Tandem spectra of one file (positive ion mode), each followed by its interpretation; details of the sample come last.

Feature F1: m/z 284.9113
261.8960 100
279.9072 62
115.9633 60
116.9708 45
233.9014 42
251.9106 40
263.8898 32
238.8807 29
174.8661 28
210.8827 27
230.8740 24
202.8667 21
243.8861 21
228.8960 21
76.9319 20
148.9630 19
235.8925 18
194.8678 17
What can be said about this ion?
Reads as inorganic or metal-containing ion. Observed at 9.6 min.

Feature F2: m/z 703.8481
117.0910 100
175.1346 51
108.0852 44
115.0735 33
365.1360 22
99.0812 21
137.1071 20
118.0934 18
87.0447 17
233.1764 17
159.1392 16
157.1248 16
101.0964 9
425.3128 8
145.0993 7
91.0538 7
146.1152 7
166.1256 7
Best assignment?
Small ions: 137.1071 C8H13N2+, 117.0910 C6H13O2+, 101.0964 C6H13O+, 91.0538 C7H7+. Observed at 9.7 min.

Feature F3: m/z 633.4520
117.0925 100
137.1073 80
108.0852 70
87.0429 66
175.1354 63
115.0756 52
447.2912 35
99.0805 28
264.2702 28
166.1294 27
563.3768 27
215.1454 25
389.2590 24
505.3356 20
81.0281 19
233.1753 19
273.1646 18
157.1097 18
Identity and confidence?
Small ions: 137.1073 C8H13N2+, 115.0756 C6H11O2+, 99.0805 C6H11O+. Observed at 9.8 min.

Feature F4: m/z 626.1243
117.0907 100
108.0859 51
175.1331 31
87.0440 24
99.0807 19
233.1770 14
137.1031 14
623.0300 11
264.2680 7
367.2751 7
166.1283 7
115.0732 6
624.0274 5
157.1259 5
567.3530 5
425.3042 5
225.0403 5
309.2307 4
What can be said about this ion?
Small ions: 117.0907 C6H13O2+, 99.0807 C6H11O+, 87.0440 C4H7O2+. Observed at 9.8 min.

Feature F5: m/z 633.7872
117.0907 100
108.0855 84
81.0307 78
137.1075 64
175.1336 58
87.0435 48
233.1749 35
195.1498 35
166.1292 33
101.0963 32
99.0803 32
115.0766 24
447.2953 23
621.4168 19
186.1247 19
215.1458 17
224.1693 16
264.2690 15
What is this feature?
Small ions: 137.1075 C8H13N2+, 117.0907 C6H13O2+, 101.0963 C6H13O+, 99.0803 C6H11O+, 87.0435 C4H7O2+. Observed at 9.8 min.

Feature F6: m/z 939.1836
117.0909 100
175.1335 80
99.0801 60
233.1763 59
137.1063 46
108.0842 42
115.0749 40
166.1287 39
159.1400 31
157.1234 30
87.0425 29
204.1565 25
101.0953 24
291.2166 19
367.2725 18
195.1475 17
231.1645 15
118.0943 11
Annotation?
Small ions: 117.0909 C6H13O2+, 115.0749 C6H11O2+, 99.0801 C6H11O+. Observed at 9.8 min.

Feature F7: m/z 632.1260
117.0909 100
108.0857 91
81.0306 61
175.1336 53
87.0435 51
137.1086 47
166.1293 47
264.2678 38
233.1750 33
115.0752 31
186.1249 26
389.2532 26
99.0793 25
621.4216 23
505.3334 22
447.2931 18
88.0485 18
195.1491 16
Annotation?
Small ions: 117.0909 C6H13O2+, 115.0752 C6H11O2+. Observed at 9.9 min.

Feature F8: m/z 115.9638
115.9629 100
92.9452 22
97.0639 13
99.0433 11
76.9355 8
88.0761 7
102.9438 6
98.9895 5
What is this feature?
Reads as inorganic or metal-containing ion. This scan alone may not settle the call. Observed at 9.9 min.

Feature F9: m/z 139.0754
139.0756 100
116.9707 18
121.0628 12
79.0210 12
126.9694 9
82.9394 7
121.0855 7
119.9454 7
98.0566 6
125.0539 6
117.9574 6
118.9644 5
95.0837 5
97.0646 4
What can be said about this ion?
Ion C8H11O2+, likely [M+H]+ of C8H10O2; structure open. Observed at 9.9 min.

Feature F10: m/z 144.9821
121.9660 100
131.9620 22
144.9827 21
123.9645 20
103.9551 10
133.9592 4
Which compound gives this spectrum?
Reads as inorganic or metal-containing ion. Observed at 10.0 min.

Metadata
Source: Homo sapiens
Acquired on: maXis
Material: stool
Recent antibiotic use: <1 week
Extract: ethanol extraction
Dataset: CMI - UVA Fecal Metabolomics 10.11.2018
Repository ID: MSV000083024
